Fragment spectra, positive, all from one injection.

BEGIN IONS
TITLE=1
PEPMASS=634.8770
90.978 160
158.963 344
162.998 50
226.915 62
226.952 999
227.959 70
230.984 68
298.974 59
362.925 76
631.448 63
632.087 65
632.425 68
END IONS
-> Reads as inorganic or metal-containing ion. Eluted at 726 s.

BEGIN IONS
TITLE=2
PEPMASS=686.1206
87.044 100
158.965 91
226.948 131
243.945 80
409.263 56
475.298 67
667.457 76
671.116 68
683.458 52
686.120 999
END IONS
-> Reads as inorganic or metal-containing ion. This scan alone may not settle the call. Eluted at 713 s.

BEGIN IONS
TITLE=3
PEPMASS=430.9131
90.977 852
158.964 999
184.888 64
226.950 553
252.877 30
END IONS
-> Probably not a sample metabolite as such: salt cluster ion, C6H6O12Na7+. Eluted at 736 s.

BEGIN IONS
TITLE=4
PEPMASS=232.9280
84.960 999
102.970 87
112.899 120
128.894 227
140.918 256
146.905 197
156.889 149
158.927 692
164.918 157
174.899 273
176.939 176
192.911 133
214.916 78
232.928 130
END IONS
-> Reads as inorganic or metal-containing ion. Eluted at 742 s.

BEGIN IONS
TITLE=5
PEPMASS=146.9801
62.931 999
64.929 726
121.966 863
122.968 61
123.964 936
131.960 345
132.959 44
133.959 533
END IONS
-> Reads as inorganic or metal-containing ion. Eluted at 734 s.

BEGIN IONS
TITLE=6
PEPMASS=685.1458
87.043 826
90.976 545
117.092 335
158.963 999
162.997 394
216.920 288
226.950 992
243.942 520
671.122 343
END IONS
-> Reads as inorganic or metal-containing ion. Eluted at 719 s.

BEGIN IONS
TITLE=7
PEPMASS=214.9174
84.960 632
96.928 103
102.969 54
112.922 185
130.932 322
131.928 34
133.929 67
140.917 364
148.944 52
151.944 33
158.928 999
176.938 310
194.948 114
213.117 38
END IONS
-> Reads as inorganic or metal-containing ion. Eluted at 741 s.

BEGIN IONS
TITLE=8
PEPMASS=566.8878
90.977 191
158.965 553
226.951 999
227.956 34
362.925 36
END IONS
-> Reads as inorganic or metal-containing ion. Eluted at 734 s.

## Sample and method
Organism or sample type: Mus musculus
Acquired on: maXis
Preparation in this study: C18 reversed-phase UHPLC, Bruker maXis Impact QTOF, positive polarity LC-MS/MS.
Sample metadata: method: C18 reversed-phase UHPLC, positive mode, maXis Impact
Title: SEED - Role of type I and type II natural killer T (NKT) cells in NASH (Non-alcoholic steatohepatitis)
